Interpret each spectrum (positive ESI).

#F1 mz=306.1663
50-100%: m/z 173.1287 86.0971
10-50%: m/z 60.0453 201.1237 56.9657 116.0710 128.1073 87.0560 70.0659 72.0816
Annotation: C12H24N3O6+; most likely C12H23N3O6 as [M+H]+. No structure assigned. Likely class: Polypeptides. Estimated probability 0.95. Energy setting: 27.5.
Chance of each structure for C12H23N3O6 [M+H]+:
- Ser-Leu-Ser, CC(C)CC(NC(=O)C(N)CO)C(=O)NC(CO)C(=O)O: 16%
- Ser-Ile-Ser, CCC(C)C(NC(=O)C(N)CO)C(=O)NC(CO)C(=O)O: 4%
- not listed: 80%
Assigned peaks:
- m/z 60.0453 C2H6NO+
- m/z 70.0659 C4H8N+
- m/z 72.0816 C4H10N+
- m/z 86.0971 C5H12N+
- m/z 87.0560 C3H7N2O+
- m/z 116.0710 C5H10NO2+
- m/z 128.1073 C7H14NO+
- m/z 173.1287 C8H17N2O2+
- m/z 201.1237 C9H17N2O3+

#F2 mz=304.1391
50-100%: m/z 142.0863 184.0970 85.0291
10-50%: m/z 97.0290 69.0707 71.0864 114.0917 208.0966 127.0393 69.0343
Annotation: C13H22NO7+; most likely C13H21NO7 as [M+H]+. No structure assigned. Estimated probability 0.81. Energy setting: 27.5.
Assigned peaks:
- m/z 69.0343 C4H5O+
- m/z 69.0707 C5H9+
- m/z 71.0864 C5H11+
- m/z 85.0291 C4H5O2+
- m/z 97.0290 C5H5O2+
- m/z 114.0917 C6H12NO+
- m/z 127.0393 C6H7O3+
- m/z 142.0863 C7H12NO2+
- m/z 184.0970 C9H14NO3+
- m/z 208.0966 C11H14NO3+ (loss of C2H8O4)

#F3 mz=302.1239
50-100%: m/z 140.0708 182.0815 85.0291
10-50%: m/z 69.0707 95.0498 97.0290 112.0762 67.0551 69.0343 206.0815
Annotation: C13H20NO7+; most likely C13H19NO7 as [M+H]+. No structure assigned. Estimated probability 0.86. Energy setting: 27.5.
Chance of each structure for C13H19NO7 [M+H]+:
- CCC1=C(C)C(=O)N(C2OC(CO)C(O)C(O)C2O)C1=O: 39%
- not listed: 61%
Assigned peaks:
- m/z 67.0551 C5H7+
- m/z 69.0343 C4H5O+
- m/z 69.0707 C5H9+
- m/z 85.0291 C4H5O2+
- m/z 95.0498 C6H7O+
- m/z 97.0290 C5H5O2+
- m/z 112.0762 C6H10NO+
- m/z 140.0708 C7H10NO2+
- m/z 182.0815 C9H12NO3+
- m/z 206.0815 C11H12NO3+ (loss of C2H8O4)

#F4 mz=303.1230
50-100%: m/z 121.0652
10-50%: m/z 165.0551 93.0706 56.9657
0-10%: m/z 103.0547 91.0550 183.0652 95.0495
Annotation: C17H19O5+; most likely C17H18O5 as [M+H]+. No structure assigned. Likely class: Benzene and substituted derivatives. Estimated probability 0.79. Energy setting: 27.5.
Chance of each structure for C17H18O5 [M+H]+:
- COc1ccc(C(=O)OCCc2ccc(O)cc2)cc1OC (in silico): 8%
- 2-(4-hydroxyphenyl)ethyl 2,6-dimethoxybenzoate, COc1cccc(OC)c1C(=O)OCCc1ccc(O)cc1: 5%
- CC=C(C=O)C(=CC=O)CC(=O)OCCc1ccc(O)cc1: 4%
- not listed: 83%
Assigned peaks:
- m/z 91.0550 C7H7+
- m/z 93.0706 C7H9+
- m/z 95.0495 C6H7O+
- m/z 103.0547 C8H7+
- m/z 121.0652 C8H9O+
- m/z 165.0551 C9H9O3+
- m/z 183.0652 C9H11O4+

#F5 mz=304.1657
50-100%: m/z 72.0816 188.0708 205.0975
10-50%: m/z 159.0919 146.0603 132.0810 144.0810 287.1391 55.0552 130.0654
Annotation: [M+H]+ of C16H21N3O3; probably Val-trp, CC(C)C(N)C(=O)NC(Cc1c[nH]c2ccccc12)C(=O)O or a near isomer. Estimated probability 0.74. Energy setting: 27.5.
Chance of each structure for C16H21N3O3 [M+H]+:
- Val-trp, CC(C)C(N)C(=O)NC(Cc1c[nH]c2ccccc12)C(=O)O: 74%
- tryptophylvaline, CC(C)C(NC(=O)C(N)Cc1c[nH]c2ccccc12)C(=O)O: 4%
- 2-(2-aminopentanoylamino)-3-(1H-indol-3-yl)propanoic acid, CCCC(N)C(=O)NC(Cc1c[nH]c2ccccc12)C(=O)O: 3%
- not listed: 19%
Assigned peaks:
- m/z 55.0552 C4H7+
- m/z 72.0816 C4H10N+
- m/z 130.0654 C9H8N+
- m/z 132.0810 C9H10N+
- m/z 144.0810 C10H10N+
- m/z 146.0603 C9H8NO+
- m/z 159.0919 C10H11N2+
- m/z 188.0708 C11H10NO2+
- m/z 205.0975 C11H13N2O2+ (loss of C5H9NO)
- m/z 287.1391 C16H19N2O3+ (loss of NH3)

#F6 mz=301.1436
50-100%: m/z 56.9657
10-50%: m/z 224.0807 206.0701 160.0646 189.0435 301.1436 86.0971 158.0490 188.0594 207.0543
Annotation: Reads as calcium adduct ion (CaC12H25N2O4+). Estimated probability 0.64. Energy setting: 27.5.

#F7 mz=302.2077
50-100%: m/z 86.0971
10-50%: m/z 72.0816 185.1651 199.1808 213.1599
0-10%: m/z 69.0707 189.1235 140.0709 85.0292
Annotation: [M+H]+ of C14H27N3O4; a weak lead is Ile-Val-Ala, CCC(C)C(N)C(=O)NC(C(=O)NC(C)C(=O)O)C(C)C or something close to it. Estimated probability 0.51. Energy setting: 27.5.
Chance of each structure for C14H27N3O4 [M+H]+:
- Ile-Val-Ala, CCC(C)C(N)C(=O)NC(C(=O)NC(C)C(=O)O)C(C)C: 24%
- Val-Ile-Ala, CCC(C)C(NC(=O)C(N)C(C)C)C(=O)NC(C)C(=O)O: 4%
- Leu-Val-Ala, CC(C)CC(N)C(=O)NC(C(=O)NC(C)C(=O)O)C(C)C: 3%
- not listed: 69%
Assigned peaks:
- m/z 69.0707 C5H9+
- m/z 72.0816 C4H10N+
- m/z 85.0292 C4H5O2+
- m/z 86.0971 C5H12N+
- m/z 140.0709 C7H10NO2+
- m/z 185.1651 C10H21N2O+
- m/z 189.1235 C8H17N2O3+
- m/z 199.1808 C11H23N2O+
- m/z 213.1599 C11H21N2O2+ (loss of C3H7NO2)

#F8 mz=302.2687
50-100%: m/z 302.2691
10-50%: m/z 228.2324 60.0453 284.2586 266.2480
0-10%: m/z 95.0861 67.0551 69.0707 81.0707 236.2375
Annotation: Tentative composition C17H36NO3+. Estimated probability 0.83. Energy setting: 27.5.
Chance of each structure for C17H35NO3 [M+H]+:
- 2-(hydroxymethyl)-6-undecylpiperidine-3,4-diol, CCCCCCCCCCCC1CC(O)C(O)C(CO)N1: 4%
- 2-dodecylpiperidine-3,4,5-triol, CCCCCCCCCCCCC1NCC(O)C(O)C1O: 4%
- 2-dodecyl-5-(hydroxymethyl)pyrrolidine-3,4-diol, CCCCCCCCCCCCC1NC(CO)C(O)C1O: 3%
- not listed: 89%
Assigned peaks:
- m/z 60.0453 C2H6NO+
- m/z 67.0551 C5H7+
- m/z 69.0707 C5H9+
- m/z 81.0707 C6H9+
- m/z 95.0861 C7H11+
- m/z 228.2324 C14H30NO+ (loss of C3H6O2)
- m/z 236.2375 C16H30N+ (loss of CH6O3)
- m/z 266.2480 C17H32NO+ (loss of 2 H2O)
- m/z 284.2586 C17H34NO2+ (loss of H2O)
- m/z 302.2691 C17H36NO3+ precursor

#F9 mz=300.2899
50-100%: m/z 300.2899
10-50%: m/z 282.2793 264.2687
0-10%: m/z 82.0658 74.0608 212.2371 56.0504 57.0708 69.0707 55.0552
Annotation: C18H38NO2+; most likely C18H37NO2 as [M+H]+. No structure assigned. Estimated probability 0.84. Energy setting: 27.5.
Chance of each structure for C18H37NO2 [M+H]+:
- CCCCCCCCCCCCCC1NC(C)C(O)C1O (in silico): 7%
- 1-[(2S,3R)-3-(hydroxymethyl)aziridin-2-yl]pentadecan-1-ol, CCCCCCCCCCCCCCC(O)C1NC1CO: 3%
- 2-(hydroxymethyl)-4-tetradecylazetidin-3-ol, CCCCCCCCCCCCCCC1NC(CO)C1O: 3%
- not listed: 87%
Assigned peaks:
- m/z 55.0552 C4H7+
- m/z 56.0504 C3H6N+
- m/z 57.0708 C4H9+
- m/z 69.0707 C5H9+
- m/z 74.0608 C3H8NO+
- m/z 82.0658 C5H8N+
- m/z 212.2371 C14H30N+ (loss of C4H8O2)
- m/z 264.2687 C18H34N+ (loss of 2 H2O)
- m/z 282.2793 C18H36NO+ (loss of H2O)
- m/z 300.2899 C18H38NO2+ precursor

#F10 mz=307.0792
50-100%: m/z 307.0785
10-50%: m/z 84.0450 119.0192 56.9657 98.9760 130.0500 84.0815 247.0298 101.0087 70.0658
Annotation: By mass alone: 130.0500 C5H8NO3+, 84.0450 C4H6NO+. Formula: undetermined. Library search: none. Energy setting: 27.5.

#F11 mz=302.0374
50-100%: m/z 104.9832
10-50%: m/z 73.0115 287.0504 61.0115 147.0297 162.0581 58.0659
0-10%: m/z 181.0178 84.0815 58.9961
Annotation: Formula: undetermined. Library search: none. Energy setting: 27.5.

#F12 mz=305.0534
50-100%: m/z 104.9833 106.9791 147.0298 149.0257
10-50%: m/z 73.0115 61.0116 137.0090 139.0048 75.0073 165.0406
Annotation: By mass alone: 165.0406 C6H5N4O2+. Formula: undetermined. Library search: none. Energy setting: 27.5.

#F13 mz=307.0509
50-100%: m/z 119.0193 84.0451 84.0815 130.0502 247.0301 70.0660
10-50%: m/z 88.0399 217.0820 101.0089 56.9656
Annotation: Losses from the precursor: C2H4O2 to 247.0301. Formula: undetermined. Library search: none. Energy setting: 27.5.

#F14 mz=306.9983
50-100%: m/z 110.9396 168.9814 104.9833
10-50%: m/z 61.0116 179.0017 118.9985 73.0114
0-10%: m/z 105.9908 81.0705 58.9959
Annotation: Formula: undetermined. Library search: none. Energy setting: 27.5.

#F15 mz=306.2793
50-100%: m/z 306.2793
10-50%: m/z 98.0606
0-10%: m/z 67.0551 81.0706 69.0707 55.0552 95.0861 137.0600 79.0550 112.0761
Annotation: C20H36NO+; most likely C20H35NO as [M+H]+. No structure assigned. Estimated probability 0.73. Energy setting: 27.5.
Chance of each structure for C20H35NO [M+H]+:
- 2-[(8Z,11Z)-heptadeca-8,11-dienyl]-4,5-dihydro-1,3-oxazole, CCCCCC=CCC=CCCCCCCCC1=NCCO1: 49%
- not listed: 51%
Assigned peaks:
- m/z 55.0552 C4H7+
- m/z 67.0551 C5H7+
- m/z 69.0707 C5H9+
- m/z 79.0550 C6H7+
- m/z 81.0706 C6H9+
- m/z 95.0861 C7H11+
- m/z 98.0606 C5H8NO+
- m/z 112.0761 C6H10NO+
- m/z 306.2793 C20H36NO+ precursor

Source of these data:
Source given for the study: Allium macrostemon
Instrument: Q Exactive
Title: Reference metabolome of Allium macrostemon, several tissues, redundant spectra removed
